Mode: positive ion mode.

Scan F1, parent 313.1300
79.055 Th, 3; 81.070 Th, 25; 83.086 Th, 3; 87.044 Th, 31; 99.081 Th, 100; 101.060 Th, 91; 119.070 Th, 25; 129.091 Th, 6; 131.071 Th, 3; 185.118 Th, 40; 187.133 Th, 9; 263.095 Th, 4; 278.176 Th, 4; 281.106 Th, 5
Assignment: By mass alone: 129.091 C7H13O2+, 119.070 C5H11O3+, 101.060 C5H9O2+, 99.081 C6H11O+, 87.044 C4H7O2+, 81.070 C6H9+. Retention time: 416 s.

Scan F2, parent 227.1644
81.070 Th, 3; 83.086 Th, 14 "C6H11+"; 84.960 Th, 5; 85.065 Th, 2; 90.977 Th, 9; 93.070 Th, 6 "C7H9+"; 95.086 Th, 5 "C7H11+"; 100.112 Th, 100; 107.086 Th, 38 "C8H11+"; 109.065 Th, 2; 109.101 Th, 7 "C8H13+"; 121.101 Th, 14; 123.117 Th, 19; 125.060 Th, 3; 125.096 Th, 16 "C8H13O+"; 126.055 Th, 3; 133.101 Th, 3; 135.117 Th, 10; 149.097 Th, 3; 151.112 Th, 15; 153.091 Th, 30 "C9H13O2+ (C4H10O lost)"; 163.149 Th, 23 "C12H19+ (CH2O2 + H2O lost)"; 167.070 Th, 3; 173.133 Th, 3; 181.159 Th, 5 "C12H21O+ (CH2O2 lost)"; 191.143 Th, 6 "C13H19O+ (2 H2O lost)"; 209.152 Th, 14; 209.166 Th, 22
Assignment: Likely formula C13H22O3 ([M+H]+, ion C13H23O3+). Confidence 0.85. Retention time: 424 s.

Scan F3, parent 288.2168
94.005 Th, 3; 109.102 Th, 4 "C8H13+"; 113.060 Th, 19 "C6H9O2+"; 118.920 Th, 4; 119.085 Th, 4; 121.101 Th, 27; 123.081 Th, 4 "C8H11O+"; 151.149 Th, 23 "C11H19+"; 169.123 Th, 5 "C10H17O2+"; 175.113 Th, 4; 179.143 Th, 36 "C12H19O+"; 193.123 Th, 6 "C12H17O2+ (C3H13NO2 lost)"; 197.118 Th, 100; 197.154 Th, 18 "C12H21O2+ (C3H9NO2 lost)"; 207.138 Th, 4 "C13H19O2+ (C2H11NO2 lost)"; 221.119 Th, 4; 225.149 Th, 43 "C13H21O3+ (C2H9NO lost)"; 237.993 Th, 4; 239.129 Th, 26; 243.160 Th, 64 "C13H23O4+ (C2H7N lost)"; 253.143 Th, 4; 271.154 Th, 17; 288.218 Th, 49 "C15H30NO4+ precursor"
Assignment: Ion formula probably C15H30NO4+. Confidence 0.69. Retention time: 421 s.

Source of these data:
Source given for the study: environmental samples
Acquired on: Q Exactive
Material: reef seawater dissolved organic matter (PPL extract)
Setting: coral reef, Moorea
Extract: solid-phase extraction (PPL)
Project: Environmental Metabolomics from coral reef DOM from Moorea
